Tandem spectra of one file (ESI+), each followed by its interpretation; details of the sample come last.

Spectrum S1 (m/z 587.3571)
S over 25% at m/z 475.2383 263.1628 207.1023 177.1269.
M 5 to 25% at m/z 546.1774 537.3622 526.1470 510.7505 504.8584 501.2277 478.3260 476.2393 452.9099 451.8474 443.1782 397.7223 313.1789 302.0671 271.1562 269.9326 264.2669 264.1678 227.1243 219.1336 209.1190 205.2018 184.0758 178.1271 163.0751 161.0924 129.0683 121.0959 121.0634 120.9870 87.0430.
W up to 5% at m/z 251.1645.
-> [M+H]+ of C34H50O8; probably Cc1cc(CCC(=O)OCCOCCOCCOC(=O)CCc2cc(C)c(O)c(C(C)(C)C)c2)cc(C(C)(C)C)c1O or a near isomer. Estimated probability 0.74. RT = 363 s.
Structure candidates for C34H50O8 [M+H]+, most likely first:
Cc1cc(CCC(=O)OCCOCCOCCOC(=O)CCc2cc(C)c(O)c(C(C)(C)C)c2)cc(C(C)(C)C)c1O: 0.45
other: 0.55
Fragment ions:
476.2393: C26H36O8+•
313.1789: C20H25O3+
263.1628: C16H23O3+
251.1645: C15H23O3+
177.1269: C12H17O+
163.0751: C10H11O2+
87.0430: C4H7O2+

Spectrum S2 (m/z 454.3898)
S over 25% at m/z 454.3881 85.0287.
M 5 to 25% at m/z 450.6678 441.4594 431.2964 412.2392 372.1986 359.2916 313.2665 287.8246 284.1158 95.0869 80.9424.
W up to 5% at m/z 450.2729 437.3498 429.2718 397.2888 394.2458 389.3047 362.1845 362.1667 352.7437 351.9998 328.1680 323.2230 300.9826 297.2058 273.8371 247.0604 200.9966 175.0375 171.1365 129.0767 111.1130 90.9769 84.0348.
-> Tentative composition C27H52NO4+. RT = 366 s

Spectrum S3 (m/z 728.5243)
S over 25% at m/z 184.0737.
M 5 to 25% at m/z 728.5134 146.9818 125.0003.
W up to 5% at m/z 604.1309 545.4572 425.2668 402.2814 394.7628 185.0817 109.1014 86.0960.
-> Likely formula C40H74NO8P ([M+H]+, ion C40H75NO8P+). Estimated probability 0.88. RT = 368 s.
Fragment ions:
728.5134: C40H75NO8P+ precursor
184.0737: C5H15NO4P+
125.0003: C2H6O4P+

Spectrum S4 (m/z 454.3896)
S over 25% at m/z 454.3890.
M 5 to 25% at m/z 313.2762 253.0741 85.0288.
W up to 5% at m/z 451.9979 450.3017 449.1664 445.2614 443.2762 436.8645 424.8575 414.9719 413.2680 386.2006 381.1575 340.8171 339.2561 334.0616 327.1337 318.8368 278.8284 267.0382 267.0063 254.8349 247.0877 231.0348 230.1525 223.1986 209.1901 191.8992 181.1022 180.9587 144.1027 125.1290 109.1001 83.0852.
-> Tentative composition C27H52NO4+. A better scan would help confirm this. RT = 368 s

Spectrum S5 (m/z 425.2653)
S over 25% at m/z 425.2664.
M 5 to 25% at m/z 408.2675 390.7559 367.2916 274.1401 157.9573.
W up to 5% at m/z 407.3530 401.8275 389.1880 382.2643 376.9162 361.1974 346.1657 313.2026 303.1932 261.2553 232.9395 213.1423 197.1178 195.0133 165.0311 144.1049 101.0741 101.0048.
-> Tentative composition C25H38NaO4+. This ion alone may not settle the call. RT = 369 s

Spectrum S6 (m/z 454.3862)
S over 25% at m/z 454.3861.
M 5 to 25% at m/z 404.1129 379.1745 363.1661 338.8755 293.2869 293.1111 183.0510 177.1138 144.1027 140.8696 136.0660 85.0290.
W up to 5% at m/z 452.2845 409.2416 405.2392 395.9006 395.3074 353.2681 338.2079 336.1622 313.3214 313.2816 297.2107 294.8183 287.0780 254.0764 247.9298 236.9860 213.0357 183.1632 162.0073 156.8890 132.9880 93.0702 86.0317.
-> Fragments with one fitting formula: 93.0702 C7H9+, 85.0290 C4H5O2+. No confident formula. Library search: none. RT = 370 s

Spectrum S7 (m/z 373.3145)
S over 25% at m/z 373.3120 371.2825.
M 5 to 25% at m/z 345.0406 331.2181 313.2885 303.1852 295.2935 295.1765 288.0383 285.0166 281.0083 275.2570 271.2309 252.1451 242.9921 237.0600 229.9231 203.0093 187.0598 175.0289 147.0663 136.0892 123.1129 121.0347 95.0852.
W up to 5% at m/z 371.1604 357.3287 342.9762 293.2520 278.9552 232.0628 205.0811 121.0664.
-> Fragments with one fitting formula: 147.0663 C7H7N4+, 95.0852 C7H11+. No confident formula. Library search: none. RT = 374 s

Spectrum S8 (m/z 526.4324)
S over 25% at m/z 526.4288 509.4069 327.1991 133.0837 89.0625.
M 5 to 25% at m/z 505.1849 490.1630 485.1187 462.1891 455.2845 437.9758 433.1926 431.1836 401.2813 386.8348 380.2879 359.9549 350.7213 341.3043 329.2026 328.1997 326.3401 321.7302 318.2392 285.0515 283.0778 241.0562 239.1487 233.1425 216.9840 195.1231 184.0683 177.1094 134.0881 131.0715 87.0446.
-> Tentative composition C27H60NO8+. The call may need more than this one scan. RT = 375 s

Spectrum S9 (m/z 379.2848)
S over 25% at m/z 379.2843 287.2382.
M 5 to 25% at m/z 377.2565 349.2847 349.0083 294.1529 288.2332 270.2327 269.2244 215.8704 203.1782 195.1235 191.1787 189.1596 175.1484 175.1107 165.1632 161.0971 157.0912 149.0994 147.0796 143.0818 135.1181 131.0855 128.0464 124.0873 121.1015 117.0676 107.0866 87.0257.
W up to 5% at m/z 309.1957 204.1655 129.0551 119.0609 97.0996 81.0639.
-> Tentative composition C23H39O4+. RT = 376 s

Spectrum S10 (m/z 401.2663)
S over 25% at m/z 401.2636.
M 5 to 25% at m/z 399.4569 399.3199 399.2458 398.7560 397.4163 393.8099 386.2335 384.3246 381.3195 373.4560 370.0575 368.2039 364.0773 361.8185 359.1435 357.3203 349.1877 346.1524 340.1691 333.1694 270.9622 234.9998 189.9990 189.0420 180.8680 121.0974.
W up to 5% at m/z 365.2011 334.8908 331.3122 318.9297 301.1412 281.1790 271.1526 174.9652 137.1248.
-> Tentative composition C23H38NaO4+. This ion alone may not settle the call. RT = 376 s

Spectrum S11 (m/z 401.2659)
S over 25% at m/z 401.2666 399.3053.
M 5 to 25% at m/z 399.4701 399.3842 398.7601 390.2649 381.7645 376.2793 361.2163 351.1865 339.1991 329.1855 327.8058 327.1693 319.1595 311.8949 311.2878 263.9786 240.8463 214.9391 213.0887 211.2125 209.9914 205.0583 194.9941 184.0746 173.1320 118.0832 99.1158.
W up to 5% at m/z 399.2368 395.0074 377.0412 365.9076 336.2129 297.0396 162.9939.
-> Tentative composition C23H38NaO4+. This ion alone may not settle the call. RT = 377 s

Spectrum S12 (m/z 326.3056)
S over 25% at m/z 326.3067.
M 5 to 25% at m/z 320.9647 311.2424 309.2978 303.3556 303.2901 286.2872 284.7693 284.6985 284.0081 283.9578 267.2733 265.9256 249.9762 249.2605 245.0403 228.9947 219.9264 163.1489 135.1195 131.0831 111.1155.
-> Tentative composition C20H40NO2+. RT = 378 s

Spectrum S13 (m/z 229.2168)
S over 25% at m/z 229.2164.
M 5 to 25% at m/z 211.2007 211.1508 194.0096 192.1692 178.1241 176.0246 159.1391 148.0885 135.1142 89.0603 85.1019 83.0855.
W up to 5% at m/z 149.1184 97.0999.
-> Ion formula C14H29O2+; adduct and structure open. A better scan would help confirm this. RT = 385 s

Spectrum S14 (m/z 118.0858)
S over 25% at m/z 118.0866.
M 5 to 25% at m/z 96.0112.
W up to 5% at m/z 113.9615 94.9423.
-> Tentative composition C5H12NO2+. A better scan would help confirm this. RT = 388 s

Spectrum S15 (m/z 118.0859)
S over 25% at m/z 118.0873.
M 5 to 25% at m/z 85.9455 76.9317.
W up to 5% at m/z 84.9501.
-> Tentative composition C5H12NO2+. RT = 390 s

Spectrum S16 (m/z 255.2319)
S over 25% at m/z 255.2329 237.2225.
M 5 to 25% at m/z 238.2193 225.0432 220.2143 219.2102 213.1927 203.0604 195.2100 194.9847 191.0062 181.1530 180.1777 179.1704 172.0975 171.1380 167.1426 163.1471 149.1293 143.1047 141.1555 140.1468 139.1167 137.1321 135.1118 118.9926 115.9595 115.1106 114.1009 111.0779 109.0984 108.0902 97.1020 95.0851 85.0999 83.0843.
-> Ion formula C16H31O2+; adduct and structure open. RT = 404 s

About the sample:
Instrument: maXis
This injection: run type: pooled QC
Project: CalTech murine model autism study
